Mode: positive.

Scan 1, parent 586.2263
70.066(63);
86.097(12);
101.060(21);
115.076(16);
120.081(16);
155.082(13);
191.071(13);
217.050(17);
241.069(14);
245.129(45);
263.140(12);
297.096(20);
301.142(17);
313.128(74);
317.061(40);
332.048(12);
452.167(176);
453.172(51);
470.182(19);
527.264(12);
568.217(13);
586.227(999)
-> Fragments with one fitting formula: 155.082 C7H11N2O2+, 120.081 C8H10N+, 115.076 C6H11O2+, 101.060 C5H9O2+, 86.097 C5H12N+, 70.066 C4H8N+. Eluted at 4.2 min.

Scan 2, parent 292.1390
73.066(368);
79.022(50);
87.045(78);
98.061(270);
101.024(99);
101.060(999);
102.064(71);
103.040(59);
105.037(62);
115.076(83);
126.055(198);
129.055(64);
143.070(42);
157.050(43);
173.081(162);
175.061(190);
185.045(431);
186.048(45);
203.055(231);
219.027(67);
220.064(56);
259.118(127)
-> Tentative composition C12H22NO7+. Eluted at 4.2 min.
Fragment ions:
- m/z 73.066 C4H9O+
- m/z 87.045 C4H7O2+
- m/z 101.024 C4H5O3+
- m/z 101.060 C5H9O2+
- m/z 103.040 C4H7O3+
- m/z 115.076 C6H11O2+
- m/z 129.055 C6H9O3+
- m/z 143.070 C7H11O3+
- m/z 157.050 C7H9O4+
- m/z 173.081 C8H13O4+
- m/z 175.061 C7H11O5+
- m/z 203.055 C8H11O6+

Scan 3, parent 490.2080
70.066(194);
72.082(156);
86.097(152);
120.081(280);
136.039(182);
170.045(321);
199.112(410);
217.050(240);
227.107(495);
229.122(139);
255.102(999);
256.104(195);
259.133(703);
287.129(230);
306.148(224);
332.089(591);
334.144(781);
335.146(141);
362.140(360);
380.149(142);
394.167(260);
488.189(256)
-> Losses from the precursor: C8H13NO5 to 287.129. Fragments with one fitting formula: 120.081 C8H10N+, 86.097 C5H12N+, 72.082 C4H10N+. Tentative formulas, best first: C25H32NO9+ 0.47. Eluted at 4.3 min.

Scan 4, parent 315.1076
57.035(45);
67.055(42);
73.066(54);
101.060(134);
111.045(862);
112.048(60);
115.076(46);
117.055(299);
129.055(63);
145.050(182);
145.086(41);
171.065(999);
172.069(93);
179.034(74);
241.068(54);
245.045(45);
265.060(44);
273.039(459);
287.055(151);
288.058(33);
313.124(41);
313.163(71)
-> Tentative composition C14H19O8+. Eluted at 4.3 min.
Fragment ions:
- m/z 57.035 C3H5O+
- m/z 67.055 C5H7+
- m/z 73.066 C4H9O+
- m/z 101.060 C5H9O2+
- m/z 111.045 C6H7O2+
- m/z 115.076 C6H11O2+
- m/z 117.055 C5H9O3+
- m/z 129.055 C6H9O3+
- m/z 145.050 C6H9O4+
- m/z 145.086 C7H13O3+
- m/z 171.065 C8H11O4+
- m/z 179.034 C9H7O4+
- m/z 245.045 C13H9O5+

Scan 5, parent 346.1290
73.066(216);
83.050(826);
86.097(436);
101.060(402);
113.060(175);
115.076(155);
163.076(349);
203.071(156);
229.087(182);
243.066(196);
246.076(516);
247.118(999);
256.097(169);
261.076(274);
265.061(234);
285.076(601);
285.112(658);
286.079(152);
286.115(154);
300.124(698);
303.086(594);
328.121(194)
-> Tentative composition C18H20NO6+. Eluted at 4.3 min.
Fragment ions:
- m/z 73.066 C4H9O+
- m/z 83.050 C5H7O+
- m/z 86.097 C5H12N+
- m/z 101.060 C5H9O2+
- m/z 113.060 C6H9O2+
- m/z 115.076 C6H11O2+
- m/z 163.076 C10H11O2+
- m/z 203.071 C12H11O3+
- m/z 229.087 C14H13O3+
- m/z 243.066 C14H11O4+
- m/z 246.076 C13H12NO4+
- m/z 256.097 C15H14NO3+
- m/z 261.076 C14H13O5+
- m/z 285.076 C16H13O5+
- m/z 285.112 C17H17O4+
- m/z 300.124 C17H18NO4+
- m/z 303.086 C16H15O6+
- m/z 328.121 C18H18NO5+

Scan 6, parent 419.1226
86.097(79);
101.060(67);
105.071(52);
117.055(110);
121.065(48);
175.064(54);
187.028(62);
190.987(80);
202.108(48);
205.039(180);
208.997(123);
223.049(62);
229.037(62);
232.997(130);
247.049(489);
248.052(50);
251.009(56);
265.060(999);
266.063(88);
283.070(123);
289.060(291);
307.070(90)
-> Fragments with one fitting formula: 117.055 C5H9O3+, 105.071 C8H9+, 101.060 C5H9O2+, 86.097 C5H12N+. Eluted at 4.3 min.

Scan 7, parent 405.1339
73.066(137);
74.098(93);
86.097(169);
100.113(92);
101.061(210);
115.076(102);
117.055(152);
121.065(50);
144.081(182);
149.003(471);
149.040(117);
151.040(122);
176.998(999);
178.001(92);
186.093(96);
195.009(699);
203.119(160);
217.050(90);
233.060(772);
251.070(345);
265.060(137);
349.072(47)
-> Fragments with one fitting formula: 144.081 C10H10N+, 117.055 C5H9O3+, 115.076 C6H11O2+, 101.061 C5H9O2+, 86.097 C5H12N+. Eluted at 4.3 min.

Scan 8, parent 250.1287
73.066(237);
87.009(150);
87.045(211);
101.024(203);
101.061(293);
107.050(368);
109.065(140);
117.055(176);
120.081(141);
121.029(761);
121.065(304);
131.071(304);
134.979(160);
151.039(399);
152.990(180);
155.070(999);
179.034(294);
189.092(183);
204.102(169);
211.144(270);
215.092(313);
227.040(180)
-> Tentative composition C10H20NO6+. Eluted at 4.3 min.
Fragment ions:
- m/z 73.066 C4H9O+
- m/z 87.009 C3H3O3+
- m/z 87.045 C4H7O2+
- m/z 101.024 C4H5O3+
- m/z 101.061 C5H9O2+
- m/z 107.050 C7H7O+
- m/z 109.065 C7H9O+
- m/z 117.055 C5H9O3+
- m/z 121.029 C7H5O2+
- m/z 121.065 C8H9O+
- m/z 131.071 C6H11O3+
- m/z 151.039 C8H7O3+
- m/z 155.070 C8H11O3+
- m/z 215.092 C10H15O5+

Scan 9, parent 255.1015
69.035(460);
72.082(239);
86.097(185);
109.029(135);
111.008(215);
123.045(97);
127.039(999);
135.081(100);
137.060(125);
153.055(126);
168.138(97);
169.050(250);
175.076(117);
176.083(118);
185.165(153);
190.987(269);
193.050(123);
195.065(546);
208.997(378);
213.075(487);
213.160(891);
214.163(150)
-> Fragments with one fitting formula: 135.081 C9H11O+, 127.039 C6H7O3+, 123.045 C7H7O2+, 111.008 C5H3O3+, 109.029 C6H5O2+, 86.097 C5H12N+. Eluted at 4.3 min.

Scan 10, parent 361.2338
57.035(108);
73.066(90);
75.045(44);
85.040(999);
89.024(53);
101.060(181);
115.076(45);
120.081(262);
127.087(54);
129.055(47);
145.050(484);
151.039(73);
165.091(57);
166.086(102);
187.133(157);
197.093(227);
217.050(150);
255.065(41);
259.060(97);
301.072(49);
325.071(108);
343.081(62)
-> Fragments with one fitting formula: 120.081 C8H10N+, 101.060 C5H9O2+, 89.024 C3H5O3+, 85.040 C3H5N2O+. Eluted at 4.3 min.

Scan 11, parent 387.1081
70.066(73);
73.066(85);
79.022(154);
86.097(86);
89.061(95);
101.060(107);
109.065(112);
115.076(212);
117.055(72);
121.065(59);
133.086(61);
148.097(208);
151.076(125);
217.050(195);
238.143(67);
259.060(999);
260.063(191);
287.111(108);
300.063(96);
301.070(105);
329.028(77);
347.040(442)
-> Fragments with one fitting formula: 148.097 C6H14NO3+, 133.086 C6H13O3+, 117.055 C5H9O3+, 115.076 C6H11O2+, 109.065 C7H9O+, 101.060 C5H9O2+, 89.061 C4H9O2+, 86.097 C5H12N+, 70.066 C4H8N+. Eluted at 4.4 min.

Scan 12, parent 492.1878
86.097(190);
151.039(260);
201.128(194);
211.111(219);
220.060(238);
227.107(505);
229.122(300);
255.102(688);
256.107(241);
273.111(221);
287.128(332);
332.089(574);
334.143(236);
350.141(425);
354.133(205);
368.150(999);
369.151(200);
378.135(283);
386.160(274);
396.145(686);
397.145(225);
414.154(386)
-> Fragments with one fitting formula: 86.097 C5H12N+. Eluted at 4.4 min.

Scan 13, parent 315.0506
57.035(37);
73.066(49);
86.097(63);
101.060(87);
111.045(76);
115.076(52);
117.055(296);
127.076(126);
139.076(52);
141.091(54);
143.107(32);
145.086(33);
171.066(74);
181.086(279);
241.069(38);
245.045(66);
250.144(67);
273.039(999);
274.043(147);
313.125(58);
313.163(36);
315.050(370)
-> Fragments with one fitting formula: 117.055 C5H9O3+, 111.045 C6H7O2+, 101.060 C5H9O2+, 86.097 C5H12N+. Tentative formulas, best first: C16H11O7+ 0.36. Eluted at 4.5 min.

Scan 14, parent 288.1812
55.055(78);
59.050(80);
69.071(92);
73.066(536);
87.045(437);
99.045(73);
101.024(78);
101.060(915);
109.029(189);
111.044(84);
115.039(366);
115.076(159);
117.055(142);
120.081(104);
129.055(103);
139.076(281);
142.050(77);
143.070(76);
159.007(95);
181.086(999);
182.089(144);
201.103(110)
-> Tentative composition C14H26NO5+. The call may need more than this one scan. Eluted at 4.5 min.
Fragment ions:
- m/z 55.055 C4H7+
- m/z 59.050 C3H7O+
- m/z 69.071 C5H9+
- m/z 73.066 C4H9O+
- m/z 87.045 C4H7O2+
- m/z 99.045 C5H7O2+
- m/z 101.024 C4H5O3+
- m/z 101.060 C5H9O2+
- m/z 109.029 C6H5O2+
- m/z 111.044 C6H7O2+
- m/z 115.039 C5H7O3+
- m/z 115.076 C6H11O2+
- m/z 117.055 C5H9O3+
- m/z 129.055 C6H9O3+
- m/z 139.076 C8H11O2+
- m/z 143.070 C7H11O3+

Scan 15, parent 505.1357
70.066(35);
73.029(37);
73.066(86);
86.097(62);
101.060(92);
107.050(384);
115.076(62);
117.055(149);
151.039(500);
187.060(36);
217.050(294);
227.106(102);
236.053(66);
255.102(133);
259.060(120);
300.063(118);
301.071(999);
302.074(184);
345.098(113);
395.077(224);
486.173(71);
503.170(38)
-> Fragments with one fitting formula: 117.055 C5H9O3+, 107.050 C7H7O+, 101.060 C5H9O2+, 86.097 C5H12N+, 73.066 C4H9O+. Eluted at 4.5 min.

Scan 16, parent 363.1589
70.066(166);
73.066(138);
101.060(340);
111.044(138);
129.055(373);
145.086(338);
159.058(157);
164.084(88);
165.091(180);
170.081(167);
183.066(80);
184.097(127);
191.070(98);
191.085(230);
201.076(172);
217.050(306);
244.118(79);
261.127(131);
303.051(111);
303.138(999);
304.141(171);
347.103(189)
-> Fragments with one fitting formula: 129.055 C6H9O3+, 111.044 C6H7O2+, 101.060 C5H9O2+, 73.066 C4H9O+. Tentative formulas, best first: C15H27N2O6S+ 0.10. Eluted at 4.5 min.

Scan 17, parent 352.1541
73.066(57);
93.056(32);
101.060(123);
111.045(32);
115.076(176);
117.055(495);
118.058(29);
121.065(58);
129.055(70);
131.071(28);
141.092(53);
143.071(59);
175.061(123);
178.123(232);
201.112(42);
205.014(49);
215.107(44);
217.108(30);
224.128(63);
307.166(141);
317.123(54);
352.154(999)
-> Fragments with one fitting formula: 143.071 C7H11O3+, 141.092 C8H13O2+, 131.071 C6H11O3+, 129.055 C6H9O3+, 121.065 C8H9O+, 117.055 C5H9O3+, 115.076 C6H11O2+, 111.045 C6H7O2+, 101.060 C5H9O2+, 93.056 C3H9O3+, 73.066 C4H9O+. Eluted at 4.5 min.

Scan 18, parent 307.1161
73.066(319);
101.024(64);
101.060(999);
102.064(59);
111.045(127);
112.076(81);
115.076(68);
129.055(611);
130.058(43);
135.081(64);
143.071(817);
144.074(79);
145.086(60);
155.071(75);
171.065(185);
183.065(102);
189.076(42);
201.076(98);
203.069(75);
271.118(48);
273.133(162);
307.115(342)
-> Fragments with one fitting formula: 143.071 C7H11O3+, 129.055 C6H9O3+, 115.076 C6H11O2+, 112.076 C6H10NO+, 111.045 C6H7O2+, 101.060 C5H9O2+, 101.024 C4H5O3+, 73.066 C4H9O+. Tentative formulas, best first: C16H19O6+ 0.23. Eluted at 4.5 min.

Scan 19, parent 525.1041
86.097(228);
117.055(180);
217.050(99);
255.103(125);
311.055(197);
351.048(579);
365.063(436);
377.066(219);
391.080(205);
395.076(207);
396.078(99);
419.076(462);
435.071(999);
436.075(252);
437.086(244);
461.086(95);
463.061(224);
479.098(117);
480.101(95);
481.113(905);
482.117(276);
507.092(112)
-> Fragments with one fitting formula: 117.055 C5H9O3+, 86.097 C5H12N+. Tentative formulas, best first: C28H18FN4O4S+ 0.19. Eluted at 4.5 min.

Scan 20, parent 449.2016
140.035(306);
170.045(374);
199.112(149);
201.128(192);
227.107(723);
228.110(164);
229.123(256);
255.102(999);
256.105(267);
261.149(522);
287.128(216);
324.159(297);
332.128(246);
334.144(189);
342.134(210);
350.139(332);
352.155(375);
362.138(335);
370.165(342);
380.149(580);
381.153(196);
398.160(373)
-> Likely metal adduct ion. Eluted at 4.5 min.

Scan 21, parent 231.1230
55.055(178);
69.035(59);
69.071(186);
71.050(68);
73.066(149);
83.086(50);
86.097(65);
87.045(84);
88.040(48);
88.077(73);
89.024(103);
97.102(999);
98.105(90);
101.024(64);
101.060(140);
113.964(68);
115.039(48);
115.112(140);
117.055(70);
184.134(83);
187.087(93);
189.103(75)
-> Tentative composition C11H19O5+. The call may need more than this one scan. Eluted at 4.6 min.
Fragment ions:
- m/z 55.055 C4H7+
- m/z 69.035 C4H5O+
- m/z 69.071 C5H9+
- m/z 71.050 C4H7O+
- m/z 73.066 C4H9O+
- m/z 83.086 C6H11+
- m/z 87.045 C4H7O2+
- m/z 89.024 C3H5O3+
- m/z 97.102 C7H13+
- m/z 101.024 C4H5O3+
- m/z 101.060 C5H9O2+
- m/z 115.039 C5H7O3+
- m/z 115.112 C7H15O+
- m/z 117.055 C5H9O3+

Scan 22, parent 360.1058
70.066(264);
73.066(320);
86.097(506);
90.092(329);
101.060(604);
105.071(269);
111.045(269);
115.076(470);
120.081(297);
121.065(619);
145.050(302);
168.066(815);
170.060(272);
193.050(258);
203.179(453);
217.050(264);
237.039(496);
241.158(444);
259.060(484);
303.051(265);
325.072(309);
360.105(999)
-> Fragments with one fitting formula: 121.065 C8H9O+, 120.081 C8H10N+, 115.076 C6H11O2+, 111.045 C6H7O2+, 105.071 C8H9+, 101.060 C5H9O2+, 90.092 C4H12NO+, 86.097 C5H12N+. Tentative formulas, best first: C16H19NNaO7+ 0.16. Eluted at 4.6 min.

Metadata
Sample origin: Fusarium fujikuroi
Acquired on: Q Exactive
Treatment: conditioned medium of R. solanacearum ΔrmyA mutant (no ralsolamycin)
Material: culture extract
Medium: low-nitrogen ICI medium (6 mM NH4NO3)
Study: Fusarium
